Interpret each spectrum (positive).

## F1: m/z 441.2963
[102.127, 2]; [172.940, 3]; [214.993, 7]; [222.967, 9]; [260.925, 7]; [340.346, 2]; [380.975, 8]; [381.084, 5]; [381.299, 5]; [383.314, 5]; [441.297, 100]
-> Ion formula probably C26H42NaO4+. This ion alone may not settle the call. RT = 274 s

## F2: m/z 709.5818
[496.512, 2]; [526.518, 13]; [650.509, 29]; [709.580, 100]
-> Formula candidates: C38H82N2O7P+ 0.13. Losses from the precursor: C3H9N to 650.509. RT = 349 s

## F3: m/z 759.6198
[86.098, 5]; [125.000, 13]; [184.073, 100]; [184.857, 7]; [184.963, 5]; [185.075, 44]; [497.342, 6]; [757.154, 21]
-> A weak lead: SM 37:3;O2, C42H81N2O6P, [M+NH4]+. The selected precursor is its M+1 isotope peak. Estimated probability 0.55. RT = 371 s

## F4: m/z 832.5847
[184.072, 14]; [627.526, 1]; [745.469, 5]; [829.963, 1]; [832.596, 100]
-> Likely the lipid PC 40:7 (C48H82NO8P, [M+H]+). Estimated probability 0.82. RT = 357 s.
Peak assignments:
  184.072 C5H15NO4P+

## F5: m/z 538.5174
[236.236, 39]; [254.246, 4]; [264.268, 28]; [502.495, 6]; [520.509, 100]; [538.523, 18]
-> A weak lead: Cer 34:1;O2, C34H67NO3, [M+H]+. Estimated probability 0.60. RT = 415 s.
Peak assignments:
  538.523 precursor
  520.509 C34H66NO2+
  502.495 C34H64NO+
  264.268 C18H34N+
  254.246 C16H32NO+
  236.236 C16H30N+

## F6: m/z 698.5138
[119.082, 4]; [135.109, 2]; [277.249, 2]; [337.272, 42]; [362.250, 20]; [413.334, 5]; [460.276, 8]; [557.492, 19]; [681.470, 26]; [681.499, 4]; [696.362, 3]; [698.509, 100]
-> Composition C39H73NO7P+; not identified further. RT = 371 s

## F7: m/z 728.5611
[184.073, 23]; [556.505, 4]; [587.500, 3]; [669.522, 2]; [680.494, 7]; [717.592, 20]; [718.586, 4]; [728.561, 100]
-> Ion formula probably C41H79NO7P+. This scan alone may not settle the call. RT = 367 s

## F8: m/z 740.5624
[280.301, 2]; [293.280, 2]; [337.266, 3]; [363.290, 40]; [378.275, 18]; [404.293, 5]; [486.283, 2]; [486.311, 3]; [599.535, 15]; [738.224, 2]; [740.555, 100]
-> Ion formula probably C42H79NO7P+. This scan alone may not settle the call. Estimated probability 0.58. RT = 428 s.
Peak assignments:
  740.555 precursor
  599.535 C40H71O3+
  378.275 C19H41NO4P+
  363.290 C23H39O3+

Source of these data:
Organism: Homo sapiens
Sample metadata: material: plasma
Dataset: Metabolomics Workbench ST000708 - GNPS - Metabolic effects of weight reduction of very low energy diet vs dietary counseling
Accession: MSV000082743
